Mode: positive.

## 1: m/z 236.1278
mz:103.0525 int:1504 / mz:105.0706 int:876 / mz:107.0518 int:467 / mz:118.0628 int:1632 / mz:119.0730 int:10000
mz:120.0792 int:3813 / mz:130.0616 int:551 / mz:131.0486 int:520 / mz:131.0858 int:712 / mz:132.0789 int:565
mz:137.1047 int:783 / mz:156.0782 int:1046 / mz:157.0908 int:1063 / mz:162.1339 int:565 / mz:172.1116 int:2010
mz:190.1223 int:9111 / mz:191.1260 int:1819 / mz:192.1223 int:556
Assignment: Neutral losses: CH2O2 to 190.1223, CH2O2 + H2O to 172.1116. Ion C13H18NO3+, likely [M+H]+ of C13H17NO3; structure open. This scan alone may not settle the call. Confidence 0.92. RT = 1.0 min.
Structure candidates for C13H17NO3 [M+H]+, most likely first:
  0.15 CC(=O)C(C)NC(Cc1ccccc1)C(=O)O (in silico)
  0.85 none of these

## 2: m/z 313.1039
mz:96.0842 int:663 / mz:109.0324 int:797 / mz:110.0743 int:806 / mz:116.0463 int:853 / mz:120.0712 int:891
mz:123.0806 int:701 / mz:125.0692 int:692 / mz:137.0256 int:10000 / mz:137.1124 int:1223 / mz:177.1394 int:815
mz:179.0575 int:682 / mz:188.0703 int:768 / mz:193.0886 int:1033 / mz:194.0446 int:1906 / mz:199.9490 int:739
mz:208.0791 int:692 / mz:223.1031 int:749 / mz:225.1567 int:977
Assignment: Ion formula probably C13H17N2O7+. This scan alone may not settle the call. Confidence 0.72. RT = 1.4 min.
Structure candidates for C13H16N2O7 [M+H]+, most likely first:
  0.22 CC(O)C(NC(=O)CNC(=O)c1cccc(O)c1O)C(=O)O
  0.78 none of these

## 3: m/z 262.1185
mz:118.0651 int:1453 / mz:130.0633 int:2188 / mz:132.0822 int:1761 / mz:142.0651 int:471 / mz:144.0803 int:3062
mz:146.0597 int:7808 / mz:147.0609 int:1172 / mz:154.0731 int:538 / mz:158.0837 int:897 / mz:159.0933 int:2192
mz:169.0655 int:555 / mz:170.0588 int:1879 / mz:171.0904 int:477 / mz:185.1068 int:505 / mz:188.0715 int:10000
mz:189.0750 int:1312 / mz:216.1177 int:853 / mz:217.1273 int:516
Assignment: Tentatively Glycyl-tryptophan, NCC(=O)NC(Cc1c[nH]c2ccccc12)C(=O)O or a related isomer (C13H15N3O3, [M+H]+). Confidence 0.68. RT = 1.6 min.
Structure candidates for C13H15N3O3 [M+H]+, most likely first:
  0.68 Glycyl-tryptophan, NCC(=O)NC(Cc1c[nH]c2ccccc12)C(=O)O
  0.32 none of these

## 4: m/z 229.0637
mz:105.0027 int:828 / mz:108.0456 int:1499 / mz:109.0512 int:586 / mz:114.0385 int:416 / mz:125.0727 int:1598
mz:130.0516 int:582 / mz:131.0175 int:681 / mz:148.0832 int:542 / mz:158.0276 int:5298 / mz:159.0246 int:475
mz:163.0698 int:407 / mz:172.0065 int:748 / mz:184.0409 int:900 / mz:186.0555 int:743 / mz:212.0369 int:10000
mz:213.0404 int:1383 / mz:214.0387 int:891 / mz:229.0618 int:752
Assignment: Neutral losses: NH3 to 212.0369. Ion C9H13N2O3S+, likely [M+H]+ of C9H12N2O3S; structure open. Confidence 0.89. RT = 2.0 min

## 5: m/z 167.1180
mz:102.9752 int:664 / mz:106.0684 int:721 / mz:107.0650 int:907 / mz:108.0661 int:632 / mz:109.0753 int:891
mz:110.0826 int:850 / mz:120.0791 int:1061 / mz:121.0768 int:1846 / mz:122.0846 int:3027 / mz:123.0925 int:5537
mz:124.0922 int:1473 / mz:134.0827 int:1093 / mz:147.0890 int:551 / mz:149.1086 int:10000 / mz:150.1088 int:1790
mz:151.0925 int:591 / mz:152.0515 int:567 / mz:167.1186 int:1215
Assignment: Neutral losses: H2O to 149.1086, C2H6O to 121.0768. Ion C9H15N2O+, likely [M+H]+ of C9H14N2O; structure open. This scan alone may not settle the call. Confidence 0.86. RT = 2.2 min

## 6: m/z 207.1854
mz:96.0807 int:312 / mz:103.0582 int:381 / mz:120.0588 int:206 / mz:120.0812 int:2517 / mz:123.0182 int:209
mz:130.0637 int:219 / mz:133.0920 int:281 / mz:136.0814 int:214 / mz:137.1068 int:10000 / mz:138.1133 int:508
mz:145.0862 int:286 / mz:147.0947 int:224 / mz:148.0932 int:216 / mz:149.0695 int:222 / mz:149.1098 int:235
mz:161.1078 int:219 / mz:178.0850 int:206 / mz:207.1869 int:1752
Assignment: Ion C13H23N2+, likely [M+H]+ of C13H22N2; structure open. This scan alone may not settle the call. Confidence 0.81. RT = 2.5 min

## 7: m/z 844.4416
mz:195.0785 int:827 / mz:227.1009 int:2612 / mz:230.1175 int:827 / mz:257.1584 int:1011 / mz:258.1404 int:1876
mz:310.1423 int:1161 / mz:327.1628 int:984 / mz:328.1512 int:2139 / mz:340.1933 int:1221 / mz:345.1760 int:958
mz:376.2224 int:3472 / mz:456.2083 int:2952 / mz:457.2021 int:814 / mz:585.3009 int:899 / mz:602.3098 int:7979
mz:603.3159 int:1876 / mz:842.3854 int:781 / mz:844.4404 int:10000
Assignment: Ion formula probably C36H62N9O14+. Confidence 0.68. RT = 2.5 min

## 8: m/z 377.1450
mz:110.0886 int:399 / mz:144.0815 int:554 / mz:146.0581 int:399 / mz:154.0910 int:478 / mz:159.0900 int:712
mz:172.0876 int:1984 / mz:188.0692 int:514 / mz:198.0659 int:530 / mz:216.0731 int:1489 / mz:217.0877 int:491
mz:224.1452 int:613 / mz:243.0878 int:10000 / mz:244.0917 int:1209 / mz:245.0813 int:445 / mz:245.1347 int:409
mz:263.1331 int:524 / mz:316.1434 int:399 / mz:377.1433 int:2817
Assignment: [M+H]+ of C17H20N4O6; best candidate, uncertain: Riboflavin, Cc1cc2nc3c(=O)[nH]c(=O)nc-3n(CC(O)C(O)C(O)CO)c2cc1C. Class: Pteridines and derivatives. Confidence 0.61. RT = 2.6 min.
Structure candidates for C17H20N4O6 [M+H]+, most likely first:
  0.61 Riboflavin, Cc1cc2nc3c(=O)[nH]c(=O)nc-3n(CC(O)C(O)C(O)CO)c2cc1C
  0.11 Cc1cc2nc(-c3nnco3)c(=O)n(CC(O)C(O)C(O)CO)c2cc1C
  0.07 Cc1cc2nc3[nH]c(=O)n(CC(O)C(O)C(O)CO)c(=O)c3nc2cc1C
  0.05 Cc1cccc2c1nc1c(=O)n(C)c(=O)nc-1n2CC(O)C(O)C(O)CO
  0.16 none of these

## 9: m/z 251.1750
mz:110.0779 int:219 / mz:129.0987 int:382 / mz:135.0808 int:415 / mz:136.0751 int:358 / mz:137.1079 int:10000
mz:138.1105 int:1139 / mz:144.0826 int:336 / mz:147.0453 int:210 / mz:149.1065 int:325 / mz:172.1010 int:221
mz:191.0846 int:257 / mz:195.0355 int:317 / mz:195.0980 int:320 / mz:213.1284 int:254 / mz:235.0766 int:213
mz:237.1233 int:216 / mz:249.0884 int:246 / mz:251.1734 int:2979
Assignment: Ion C14H23N2O2+, likely [M+H]+ of C14H22N2O2; structure open. This scan alone may not settle the call. Confidence 0.72. RT = 2.6 min

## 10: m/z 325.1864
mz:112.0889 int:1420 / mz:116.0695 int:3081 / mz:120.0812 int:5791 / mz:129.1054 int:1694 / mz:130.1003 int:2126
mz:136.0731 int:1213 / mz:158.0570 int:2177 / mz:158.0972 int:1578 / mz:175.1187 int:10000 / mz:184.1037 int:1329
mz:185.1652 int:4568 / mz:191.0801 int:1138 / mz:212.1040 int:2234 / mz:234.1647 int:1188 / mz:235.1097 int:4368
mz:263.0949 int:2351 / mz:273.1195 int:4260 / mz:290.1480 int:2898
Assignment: Small ions: 158.0972 C11H12N+, 120.0812 C8H10N+, 116.0695 C5H10NO2+. RT = 2.7 min

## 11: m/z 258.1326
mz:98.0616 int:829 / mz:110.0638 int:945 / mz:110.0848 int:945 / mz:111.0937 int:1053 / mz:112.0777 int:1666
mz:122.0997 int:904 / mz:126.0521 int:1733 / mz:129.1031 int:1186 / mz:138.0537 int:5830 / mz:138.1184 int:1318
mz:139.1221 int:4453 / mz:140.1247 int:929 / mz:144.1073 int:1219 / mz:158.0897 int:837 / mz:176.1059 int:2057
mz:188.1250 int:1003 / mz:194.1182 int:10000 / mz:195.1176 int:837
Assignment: Neutral losses: CH2O2 + H2O to 194.1182. RT = 2.7 min

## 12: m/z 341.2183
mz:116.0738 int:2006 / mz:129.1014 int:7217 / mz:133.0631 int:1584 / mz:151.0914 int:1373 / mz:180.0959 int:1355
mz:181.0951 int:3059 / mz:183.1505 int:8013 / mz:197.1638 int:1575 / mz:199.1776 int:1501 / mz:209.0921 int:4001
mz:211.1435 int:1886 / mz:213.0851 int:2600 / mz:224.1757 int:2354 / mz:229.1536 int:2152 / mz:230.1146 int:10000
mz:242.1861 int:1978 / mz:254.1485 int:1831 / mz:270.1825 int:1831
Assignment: Ranked ion formulas (unconfirmed): C16H29N4O4+, score 0.14. RT = 2.8 min

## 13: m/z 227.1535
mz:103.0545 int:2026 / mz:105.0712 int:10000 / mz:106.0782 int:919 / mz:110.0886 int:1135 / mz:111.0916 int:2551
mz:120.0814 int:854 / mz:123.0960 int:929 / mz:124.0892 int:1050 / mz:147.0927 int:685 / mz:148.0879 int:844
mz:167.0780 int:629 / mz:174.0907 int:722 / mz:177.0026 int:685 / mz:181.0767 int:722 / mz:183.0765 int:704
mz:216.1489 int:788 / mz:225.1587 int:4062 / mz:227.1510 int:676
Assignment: Ion formula probably C15H19N2+. Confidence 0.63. RT = 2.8 min

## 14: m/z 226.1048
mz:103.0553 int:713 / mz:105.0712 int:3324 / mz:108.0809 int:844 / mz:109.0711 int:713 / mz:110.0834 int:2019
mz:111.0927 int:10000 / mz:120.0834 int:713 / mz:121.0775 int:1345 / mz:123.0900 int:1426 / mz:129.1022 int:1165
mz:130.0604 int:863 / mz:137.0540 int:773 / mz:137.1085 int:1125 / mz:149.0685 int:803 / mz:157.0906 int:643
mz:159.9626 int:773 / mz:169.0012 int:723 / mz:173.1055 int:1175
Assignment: Ion formula probably C11H16NO4+. This ion alone may not settle the call. Some main peaks are unassigned, so the spectrum may be mixed. RT = 2.8 min

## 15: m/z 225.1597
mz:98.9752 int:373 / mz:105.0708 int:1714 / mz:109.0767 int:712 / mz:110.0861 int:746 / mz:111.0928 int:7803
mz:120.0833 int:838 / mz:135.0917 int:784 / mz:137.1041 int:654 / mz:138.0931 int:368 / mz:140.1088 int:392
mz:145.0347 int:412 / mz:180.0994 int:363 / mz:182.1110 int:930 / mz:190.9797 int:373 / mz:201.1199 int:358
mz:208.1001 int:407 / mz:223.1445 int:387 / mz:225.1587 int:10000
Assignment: Ion formula probably C12H21N2O2+. Confidence 0.60. RT = 2.8 min

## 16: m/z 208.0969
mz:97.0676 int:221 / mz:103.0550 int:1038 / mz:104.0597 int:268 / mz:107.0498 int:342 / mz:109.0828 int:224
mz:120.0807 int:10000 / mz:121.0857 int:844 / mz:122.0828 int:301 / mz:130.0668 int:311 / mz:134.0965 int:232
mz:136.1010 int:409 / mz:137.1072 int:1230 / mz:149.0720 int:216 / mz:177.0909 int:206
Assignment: [M+H]+ of C11H13NO3, probably N-acetylphenylalanine, CC(=O)NC(Cc1ccccc1)C(=O)O. Confidence 0.79. RT = 2.9 min.
Structure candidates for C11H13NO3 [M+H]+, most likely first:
  0.79 N-acetylphenylalanine, CC(=O)NC(Cc1ccccc1)C(=O)O
  0.21 none of these

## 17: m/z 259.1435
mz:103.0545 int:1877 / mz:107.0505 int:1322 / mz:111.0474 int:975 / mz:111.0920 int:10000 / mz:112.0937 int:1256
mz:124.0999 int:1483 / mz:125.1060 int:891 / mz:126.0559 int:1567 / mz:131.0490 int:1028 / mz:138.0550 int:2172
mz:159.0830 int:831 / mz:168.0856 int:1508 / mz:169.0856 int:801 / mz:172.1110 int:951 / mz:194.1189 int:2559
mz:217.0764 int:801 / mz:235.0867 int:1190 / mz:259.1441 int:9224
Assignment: Ion C13H20N2NaO2+, likely [M+Na]+ of C13H20N2O2; structure open. This ion alone may not settle the call. Confidence 0.77. RT = 2.9 min

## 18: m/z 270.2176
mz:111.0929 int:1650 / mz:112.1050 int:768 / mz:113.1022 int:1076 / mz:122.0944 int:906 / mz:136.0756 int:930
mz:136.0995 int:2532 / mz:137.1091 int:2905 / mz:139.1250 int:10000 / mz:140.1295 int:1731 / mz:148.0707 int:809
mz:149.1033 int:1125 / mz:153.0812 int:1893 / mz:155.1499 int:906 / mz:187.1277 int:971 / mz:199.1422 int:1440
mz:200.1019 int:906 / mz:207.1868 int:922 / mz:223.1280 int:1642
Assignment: Small ions: 137.1091 C8H13N2+, 111.0929 C6H11N2+. RT = 2.9 min

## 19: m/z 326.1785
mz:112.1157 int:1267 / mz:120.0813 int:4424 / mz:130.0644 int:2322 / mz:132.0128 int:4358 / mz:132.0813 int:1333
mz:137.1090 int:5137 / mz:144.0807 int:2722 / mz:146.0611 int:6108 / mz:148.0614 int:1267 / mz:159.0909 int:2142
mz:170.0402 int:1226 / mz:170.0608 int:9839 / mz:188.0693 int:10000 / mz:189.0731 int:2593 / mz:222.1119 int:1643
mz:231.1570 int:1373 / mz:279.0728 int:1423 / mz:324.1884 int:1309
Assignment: Small ions: 137.1090 C8H13N2+, 132.0813 C9H10N+, 120.0813 C8H10N+. RT = 3.0 min

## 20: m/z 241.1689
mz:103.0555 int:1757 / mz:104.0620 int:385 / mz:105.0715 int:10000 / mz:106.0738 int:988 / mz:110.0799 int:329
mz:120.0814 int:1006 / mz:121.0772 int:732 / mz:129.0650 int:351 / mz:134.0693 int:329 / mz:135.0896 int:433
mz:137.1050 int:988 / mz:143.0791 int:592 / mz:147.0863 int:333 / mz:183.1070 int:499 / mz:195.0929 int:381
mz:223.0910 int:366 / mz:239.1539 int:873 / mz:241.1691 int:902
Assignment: Ion C16H21N2+, likely [M+H]+ of C16H20N2; structure open. Confidence 0.83. RT = 3.0 min.
Structure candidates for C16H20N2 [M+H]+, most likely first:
  0.10 1,2-bis(2-phenylethyl)hydrazine, c1ccc(CCNNCCc2ccccc2)cc1
  0.90 none of these

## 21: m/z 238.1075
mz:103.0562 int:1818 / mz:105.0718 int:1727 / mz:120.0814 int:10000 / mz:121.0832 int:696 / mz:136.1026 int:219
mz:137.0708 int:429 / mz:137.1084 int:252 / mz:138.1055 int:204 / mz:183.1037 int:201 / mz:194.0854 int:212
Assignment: Ion C12H16NO4+, likely [M+H]+ of C12H15NO4; structure open. This scan alone may not settle the call. Confidence 0.89. RT = 3.0 min

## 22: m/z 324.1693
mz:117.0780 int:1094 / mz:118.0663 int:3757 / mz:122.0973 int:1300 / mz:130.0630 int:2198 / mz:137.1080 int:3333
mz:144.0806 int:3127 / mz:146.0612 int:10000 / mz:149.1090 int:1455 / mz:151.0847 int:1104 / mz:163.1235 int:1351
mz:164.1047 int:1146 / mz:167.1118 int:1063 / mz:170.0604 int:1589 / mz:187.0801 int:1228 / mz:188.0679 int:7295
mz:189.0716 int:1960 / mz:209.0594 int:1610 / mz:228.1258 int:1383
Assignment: Small ions: 137.1080 C8H13N2+, 122.0973 C8H12N+, 118.0663 C8H8N+. RT = 3.1 min

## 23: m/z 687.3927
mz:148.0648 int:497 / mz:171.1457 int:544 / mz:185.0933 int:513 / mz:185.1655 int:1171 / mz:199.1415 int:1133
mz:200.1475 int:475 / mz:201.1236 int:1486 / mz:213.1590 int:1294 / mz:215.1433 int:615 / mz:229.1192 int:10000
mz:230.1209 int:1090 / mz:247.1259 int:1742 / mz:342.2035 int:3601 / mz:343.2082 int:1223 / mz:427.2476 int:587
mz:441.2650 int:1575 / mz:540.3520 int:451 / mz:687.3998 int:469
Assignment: Ion C31H55N6O11+, likely [M+H]+ of C31H54N6O11; structure open. Confidence 0.90. RT = 3.1 min

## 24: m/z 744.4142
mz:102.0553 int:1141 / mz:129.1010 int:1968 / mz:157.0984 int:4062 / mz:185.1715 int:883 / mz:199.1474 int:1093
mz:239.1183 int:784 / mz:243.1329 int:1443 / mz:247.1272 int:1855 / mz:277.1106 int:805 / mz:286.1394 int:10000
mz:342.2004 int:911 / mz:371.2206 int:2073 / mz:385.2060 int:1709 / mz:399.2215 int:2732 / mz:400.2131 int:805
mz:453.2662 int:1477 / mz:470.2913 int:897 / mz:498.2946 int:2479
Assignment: Ion C33H58N7O12+, likely [M+H]+ of C33H57N7O12; structure open. This scan alone may not settle the call. Confidence 0.82. RT = 3.2 min

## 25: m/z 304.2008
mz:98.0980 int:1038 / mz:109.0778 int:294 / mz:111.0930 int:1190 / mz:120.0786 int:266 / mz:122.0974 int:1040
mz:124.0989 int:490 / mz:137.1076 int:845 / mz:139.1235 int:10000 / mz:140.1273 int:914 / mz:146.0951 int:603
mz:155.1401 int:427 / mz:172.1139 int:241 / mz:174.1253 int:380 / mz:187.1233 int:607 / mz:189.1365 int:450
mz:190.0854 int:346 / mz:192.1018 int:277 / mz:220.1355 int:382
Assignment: Ion C17H26N3O2+, likely [M+H]+ of C17H25N3O2; structure open. Confidence 0.83. RT = 3.2 min

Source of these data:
Sample origin: Bacillus subtilis
Instrument: maXis
Study design: Bacillus subtilis EA-CB0015 morphotype strains (ML, S, T, and the combined MLDT) were compared with the wild type. Intracellular and extracellular methanol-water extracts were profiled by LC-MS/MS to see how metabolite profiles differ between morphotypes.
Genotype: morphotype T
Strain: EA-CB0015
Dataset: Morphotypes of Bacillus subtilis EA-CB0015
